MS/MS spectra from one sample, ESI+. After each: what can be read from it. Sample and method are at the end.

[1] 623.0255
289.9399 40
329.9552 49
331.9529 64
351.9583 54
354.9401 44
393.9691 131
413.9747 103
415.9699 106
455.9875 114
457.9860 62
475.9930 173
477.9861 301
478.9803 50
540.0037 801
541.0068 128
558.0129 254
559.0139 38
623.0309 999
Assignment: Likely inorganic or metal-containing ion. RT 6.3 min.

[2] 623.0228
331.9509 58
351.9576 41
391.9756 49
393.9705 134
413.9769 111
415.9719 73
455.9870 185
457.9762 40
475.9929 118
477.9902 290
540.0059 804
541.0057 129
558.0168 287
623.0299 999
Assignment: Likely inorganic or metal-containing ion. RT 7.4 min.

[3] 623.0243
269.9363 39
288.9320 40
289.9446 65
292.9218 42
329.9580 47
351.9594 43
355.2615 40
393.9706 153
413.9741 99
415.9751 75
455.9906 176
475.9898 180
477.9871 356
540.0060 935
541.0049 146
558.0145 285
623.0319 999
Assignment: Likely inorganic or metal-containing ion. RT 7.9 min.

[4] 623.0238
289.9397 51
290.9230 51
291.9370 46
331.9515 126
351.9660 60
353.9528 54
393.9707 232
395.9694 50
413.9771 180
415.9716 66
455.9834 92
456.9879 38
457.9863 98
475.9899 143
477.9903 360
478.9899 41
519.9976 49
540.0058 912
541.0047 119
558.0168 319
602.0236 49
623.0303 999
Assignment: Likely inorganic or metal-containing ion. RT 8.4 min.

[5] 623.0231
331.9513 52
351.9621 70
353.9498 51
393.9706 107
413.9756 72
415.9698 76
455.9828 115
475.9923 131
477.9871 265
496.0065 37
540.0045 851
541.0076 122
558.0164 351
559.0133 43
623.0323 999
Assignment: Likely inorganic or metal-containing ion. RT 8.9 min.

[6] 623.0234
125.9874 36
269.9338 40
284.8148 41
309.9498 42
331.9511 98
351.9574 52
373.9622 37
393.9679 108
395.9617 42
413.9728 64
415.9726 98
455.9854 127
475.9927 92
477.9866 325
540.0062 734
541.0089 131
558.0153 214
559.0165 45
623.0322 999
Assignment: Likely inorganic or metal-containing ion. RT 9.5 min.

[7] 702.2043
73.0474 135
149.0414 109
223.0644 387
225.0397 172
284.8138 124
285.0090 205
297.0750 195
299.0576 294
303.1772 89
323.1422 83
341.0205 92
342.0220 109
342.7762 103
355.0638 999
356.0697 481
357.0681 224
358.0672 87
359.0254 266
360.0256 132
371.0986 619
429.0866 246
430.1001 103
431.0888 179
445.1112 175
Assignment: Likely siloxane background ion. RT 10.0 min.

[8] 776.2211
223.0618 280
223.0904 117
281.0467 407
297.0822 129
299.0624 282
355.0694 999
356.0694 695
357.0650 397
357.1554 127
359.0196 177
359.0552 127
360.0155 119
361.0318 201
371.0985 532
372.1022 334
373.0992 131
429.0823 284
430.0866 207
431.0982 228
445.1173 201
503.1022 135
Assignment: Likely siloxane background ion. A better scan would help confirm this. RT 10.7 min.

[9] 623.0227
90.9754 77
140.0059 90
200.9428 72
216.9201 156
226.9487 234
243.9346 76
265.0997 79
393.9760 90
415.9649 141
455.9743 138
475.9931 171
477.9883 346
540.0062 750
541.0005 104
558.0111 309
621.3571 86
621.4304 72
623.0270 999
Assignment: Likely inorganic or metal-containing ion. A better scan would help confirm this. RT 12.1 min.

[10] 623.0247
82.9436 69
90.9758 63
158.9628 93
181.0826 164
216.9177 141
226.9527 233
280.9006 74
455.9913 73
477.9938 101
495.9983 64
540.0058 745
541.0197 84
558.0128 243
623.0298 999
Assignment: Likely inorganic or metal-containing ion. A better scan would help confirm this. RT 12.2 min.

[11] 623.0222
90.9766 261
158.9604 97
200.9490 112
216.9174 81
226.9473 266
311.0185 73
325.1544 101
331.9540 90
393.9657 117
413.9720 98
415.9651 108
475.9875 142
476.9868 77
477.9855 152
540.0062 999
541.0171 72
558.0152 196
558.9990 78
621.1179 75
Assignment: Likely inorganic or metal-containing ion. A better scan would help confirm this. RT 12.5 min.

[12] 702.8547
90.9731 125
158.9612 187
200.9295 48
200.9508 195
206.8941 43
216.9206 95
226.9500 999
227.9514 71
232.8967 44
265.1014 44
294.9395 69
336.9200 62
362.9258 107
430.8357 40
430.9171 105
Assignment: Likely salt cluster ion: C7H14O21P2Na9+. A better scan would help confirm this. RT 13.1 min.

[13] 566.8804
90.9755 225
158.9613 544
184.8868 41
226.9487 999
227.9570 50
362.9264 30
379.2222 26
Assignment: Likely inorganic or metal-containing ion. RT 13.1 min.

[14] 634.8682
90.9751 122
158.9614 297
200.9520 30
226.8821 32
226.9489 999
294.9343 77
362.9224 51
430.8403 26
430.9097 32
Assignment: Likely inorganic or metal-containing ion. RT 13.1 min.

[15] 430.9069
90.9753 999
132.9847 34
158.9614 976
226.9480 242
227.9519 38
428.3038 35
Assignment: Likely inorganic or metal-containing ion. RT 13.1 min.

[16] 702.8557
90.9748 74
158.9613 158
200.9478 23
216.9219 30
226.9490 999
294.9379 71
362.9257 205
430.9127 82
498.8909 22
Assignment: Likely salt cluster ion: C7H14O21P2Na9+. A better scan would help confirm this. RT 13.1 min.

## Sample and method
Sample origin: Homo sapiens
Instrument: maXis
Preparation in this study: Stool extracted overnight at 4 C in 70% methanol with sulfamethoxazole standard, diluted 1:4; Kinetex C18 UPLC, Bruker maxis qTOF, positive mode, data-dependent MS2.
This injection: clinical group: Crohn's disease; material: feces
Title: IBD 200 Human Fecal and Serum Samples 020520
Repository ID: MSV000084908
